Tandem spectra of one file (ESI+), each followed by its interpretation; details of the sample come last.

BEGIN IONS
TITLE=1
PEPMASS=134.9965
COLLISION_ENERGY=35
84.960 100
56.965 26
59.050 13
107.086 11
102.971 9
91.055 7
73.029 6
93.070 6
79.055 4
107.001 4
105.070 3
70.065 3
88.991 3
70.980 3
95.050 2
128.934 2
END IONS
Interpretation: Reads as calcium adduct ion (CaC2H7O4+). (p = 0.78) The spectrum may be mixed. RT = 352 s

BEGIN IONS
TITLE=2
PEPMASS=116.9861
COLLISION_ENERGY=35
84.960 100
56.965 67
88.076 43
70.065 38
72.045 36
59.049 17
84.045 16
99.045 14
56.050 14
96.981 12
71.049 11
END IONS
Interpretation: Reads as inorganic or metal-containing ion. This scan alone may not settle the call. (p = 0.78). RT = 356 s

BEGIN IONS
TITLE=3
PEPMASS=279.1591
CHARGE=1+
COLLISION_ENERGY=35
149.024 100 C8H5O3+
57.070 11 C4H9+
219.058 5
121.029 4
201.047 3
59.049 3
END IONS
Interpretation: [M+H]+ of C16H22O4; probably Dibutyl phthalate, CCCCOC(=O)c1ccccc1C(=O)OCCCC or a near isomer. Class: Benzene and substituted derivatives. (p = 0.82). RT = 357 s.
Ranked candidates for C16H22O4 [M+H]+: Dibutyl phthalate, CCCCOC(=O)c1ccccc1C(=O)OCCCC: 0.82; Diisobutyl phthalate, CC(C)COC(=O)c1ccccc1C(=O)OCC(C)C: 0.06; other: 0.12

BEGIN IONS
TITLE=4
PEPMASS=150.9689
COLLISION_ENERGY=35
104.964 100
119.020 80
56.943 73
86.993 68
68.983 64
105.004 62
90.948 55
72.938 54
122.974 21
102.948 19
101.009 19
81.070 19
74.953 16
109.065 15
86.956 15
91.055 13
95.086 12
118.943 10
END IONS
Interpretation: Reads as iron adduct ion (FeC2H7O4+). (p = 0.97). RT = 353 s

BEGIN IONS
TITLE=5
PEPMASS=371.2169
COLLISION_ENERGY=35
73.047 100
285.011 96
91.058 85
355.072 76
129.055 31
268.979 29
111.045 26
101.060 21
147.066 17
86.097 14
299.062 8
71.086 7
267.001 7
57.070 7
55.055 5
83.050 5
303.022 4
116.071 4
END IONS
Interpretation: Reads as multiply charged ion. This ion alone may not settle the call. (p = 0.90) The spectrum may be mixed. RT = 357 s

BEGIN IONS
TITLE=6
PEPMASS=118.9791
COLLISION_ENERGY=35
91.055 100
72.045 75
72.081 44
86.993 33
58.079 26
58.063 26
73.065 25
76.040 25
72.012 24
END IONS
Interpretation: Not annotated. RT = 355 s

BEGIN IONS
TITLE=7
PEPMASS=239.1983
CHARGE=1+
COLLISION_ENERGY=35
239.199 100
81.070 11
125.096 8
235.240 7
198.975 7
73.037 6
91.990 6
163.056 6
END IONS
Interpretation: Ion formula probably C13H28NaO2+. This ion alone may not settle the call. RT = 356 s

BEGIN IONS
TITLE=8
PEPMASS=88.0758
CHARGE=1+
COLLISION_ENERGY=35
88.076 100 C4H10NO+ (precursor)
70.066 37 C4H8N+
83.099 3
61.005 3
53.052 3
END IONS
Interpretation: Ion C4H10NO+, likely [M+H]+ of C4H9NO; structure open. (p = 0.84). RT = 354 s.
Ranked candidates for C4H9NO [M+H]+: 2-(1-Aziridinyl)ethanol, OCCN1CC1: 0.14; (1-methylaziridin-2-yl)methanol, CN1CC1CO: 0.05; 1-(methylamino)prop-2-en-1-ol, C=CC(O)NC: 0.04; other: 0.77

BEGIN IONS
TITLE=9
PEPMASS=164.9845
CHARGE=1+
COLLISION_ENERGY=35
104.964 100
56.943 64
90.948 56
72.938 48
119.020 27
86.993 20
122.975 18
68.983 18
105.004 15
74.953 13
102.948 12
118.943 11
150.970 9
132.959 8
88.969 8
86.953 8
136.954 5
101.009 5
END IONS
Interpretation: Reads as inorganic or metal-containing ion. (p = 0.80). RT = 357 s

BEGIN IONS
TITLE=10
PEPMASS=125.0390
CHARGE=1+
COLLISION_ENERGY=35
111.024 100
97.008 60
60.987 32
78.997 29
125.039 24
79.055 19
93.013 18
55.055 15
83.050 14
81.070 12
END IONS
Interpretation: Reads as aluminium adduct ion (AlC2H10O4+). (p = 0.86) The spectrum may be mixed. RT = 354 s

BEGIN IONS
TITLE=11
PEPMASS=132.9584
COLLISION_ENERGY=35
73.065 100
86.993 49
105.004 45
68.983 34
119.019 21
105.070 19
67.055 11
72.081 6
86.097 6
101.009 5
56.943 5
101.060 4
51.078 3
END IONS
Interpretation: Unknown. RT = 357 s

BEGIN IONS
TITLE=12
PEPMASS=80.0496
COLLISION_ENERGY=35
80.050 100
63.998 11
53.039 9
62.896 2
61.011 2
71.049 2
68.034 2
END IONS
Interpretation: Ion formula probably C5H6N+. RT = 355 s

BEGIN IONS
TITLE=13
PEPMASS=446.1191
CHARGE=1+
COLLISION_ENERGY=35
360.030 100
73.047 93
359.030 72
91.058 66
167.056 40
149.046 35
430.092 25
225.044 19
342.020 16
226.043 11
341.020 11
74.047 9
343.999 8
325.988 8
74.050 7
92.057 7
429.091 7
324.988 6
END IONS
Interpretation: Reads as siloxane background ion. (p = 0.95). RT = 357 s

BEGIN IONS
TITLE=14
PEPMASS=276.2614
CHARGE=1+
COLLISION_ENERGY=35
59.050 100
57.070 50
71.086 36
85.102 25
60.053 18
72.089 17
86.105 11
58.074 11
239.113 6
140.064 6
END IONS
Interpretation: Ion C16H35O3+, likely [M+H]+ of C16H34O3; structure open. The selected precursor is its M+1 isotope peak. (p = 0.92). RT = 354 s

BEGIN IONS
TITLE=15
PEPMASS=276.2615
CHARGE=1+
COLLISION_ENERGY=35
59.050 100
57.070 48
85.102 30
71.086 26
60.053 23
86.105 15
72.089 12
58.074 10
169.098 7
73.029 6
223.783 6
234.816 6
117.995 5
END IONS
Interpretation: Ion C16H35O3+, likely [M+H]+ of C16H34O3; structure open. The selected precursor is its M+1 isotope peak. (p = 0.92). RT = 358 s

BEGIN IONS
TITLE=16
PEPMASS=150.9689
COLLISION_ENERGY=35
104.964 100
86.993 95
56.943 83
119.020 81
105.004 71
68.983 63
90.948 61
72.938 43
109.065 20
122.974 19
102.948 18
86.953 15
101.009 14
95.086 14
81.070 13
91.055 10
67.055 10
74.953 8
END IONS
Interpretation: Reads as iron adduct ion (FeC2H7O4+). (p = 0.97). RT = 359 s

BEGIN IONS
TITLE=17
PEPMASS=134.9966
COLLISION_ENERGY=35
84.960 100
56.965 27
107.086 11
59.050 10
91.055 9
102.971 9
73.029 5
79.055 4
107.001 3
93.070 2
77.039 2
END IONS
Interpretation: Reads as calcium adduct ion (CaC2H7O4+). (p = 0.78) The spectrum may be mixed. RT = 357 s

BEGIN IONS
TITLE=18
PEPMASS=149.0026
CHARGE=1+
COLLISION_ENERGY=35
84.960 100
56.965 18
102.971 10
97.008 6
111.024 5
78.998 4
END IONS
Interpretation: Reads as calcium adduct ion (CaC5H5N2O+). (p = 0.70). RT = 357 s

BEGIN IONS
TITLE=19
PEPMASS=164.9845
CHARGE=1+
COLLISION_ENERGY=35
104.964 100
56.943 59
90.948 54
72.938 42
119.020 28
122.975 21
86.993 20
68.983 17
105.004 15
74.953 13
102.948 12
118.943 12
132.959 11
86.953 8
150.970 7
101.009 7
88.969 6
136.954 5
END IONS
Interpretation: Reads as inorganic or metal-containing ion. (p = 0.80). RT = 352 s

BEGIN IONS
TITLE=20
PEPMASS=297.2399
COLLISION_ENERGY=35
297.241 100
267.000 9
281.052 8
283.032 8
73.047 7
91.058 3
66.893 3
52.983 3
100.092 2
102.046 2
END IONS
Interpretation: The ion is C16H34NaO3+. This ion alone may not settle the call. RT = 355 s

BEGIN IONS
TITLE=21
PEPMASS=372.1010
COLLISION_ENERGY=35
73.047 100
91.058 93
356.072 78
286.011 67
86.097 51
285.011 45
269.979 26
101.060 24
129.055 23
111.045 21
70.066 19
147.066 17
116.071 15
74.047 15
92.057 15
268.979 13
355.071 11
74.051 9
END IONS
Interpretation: Small ions: 147.066 C6H11O4+, 129.055 C6H9O3+, 116.071 C5H10NO2+, 111.045 C6H7O2+, 101.060 C5H9O2+, 86.097 C5H12N+, 70.066 C4H8N+. Commonly read as 86.097 (leucine or isoleucine immonium), 70.066 (proline immonium), though other structures fit. The spectrum may be mixed. RT = 355 s

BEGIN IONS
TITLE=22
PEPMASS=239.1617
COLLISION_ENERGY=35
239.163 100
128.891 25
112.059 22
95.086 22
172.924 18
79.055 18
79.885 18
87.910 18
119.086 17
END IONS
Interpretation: Reads as siloxane background ion. This scan alone may not settle the call. (p = 0.93) The spectrum may be mixed. RT = 353 s

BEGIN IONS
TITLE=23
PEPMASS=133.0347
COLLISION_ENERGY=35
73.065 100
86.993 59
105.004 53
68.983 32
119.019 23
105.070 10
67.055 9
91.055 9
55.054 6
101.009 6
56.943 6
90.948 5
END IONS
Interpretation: Reads as magnesium adduct ion (MgC3H9O4+). (p = 0.97) The spectrum may be mixed. RT = 355 s

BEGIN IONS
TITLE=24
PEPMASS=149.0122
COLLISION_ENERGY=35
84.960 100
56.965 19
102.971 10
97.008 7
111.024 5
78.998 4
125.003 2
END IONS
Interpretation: Reads as calcium adduct ion (CaC3H9O4+). (p = 0.54) The spectrum may be mixed. RT = 355 s

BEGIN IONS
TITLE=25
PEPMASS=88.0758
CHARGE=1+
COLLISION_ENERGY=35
88.076 100 C4H10NO+ (precursor)
70.066 36 C4H8N+
85.902 4
74.020 4
54.040 3
END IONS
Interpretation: Ion C4H10NO+, likely [M+H]+ of C4H9NO; structure open. (p = 0.77). RT = 359 s.
Ranked candidates for C4H9NO [M+H]+: 2-(1-Aziridinyl)ethanol, OCCN1CC1: 0.14; 1-aminocyclobutan-1-ol, NC1(O)CCC1: 0.05; 3-aminobut-3-en-2-ol, C=C(N)C(C)O: 0.04; other: 0.77

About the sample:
Species: Vibrio cholerae
Acquired on: Thermo Fusion Orbitrap
Study design: Vibrio cholerae wild type and mutants lacking (p)ppGpp synthesis/hydrolysis genes and/or dksA were profiled by untargeted metabolomics to understand increased beta-lactam sensitivity. Mutant metabolomes are compared with the wild type N16961 to find changes in cell wall and membrane metabolites.
Material: bacterial cells
Method: rp pos
Strain: N16961 background
Genotype: wild type
Title: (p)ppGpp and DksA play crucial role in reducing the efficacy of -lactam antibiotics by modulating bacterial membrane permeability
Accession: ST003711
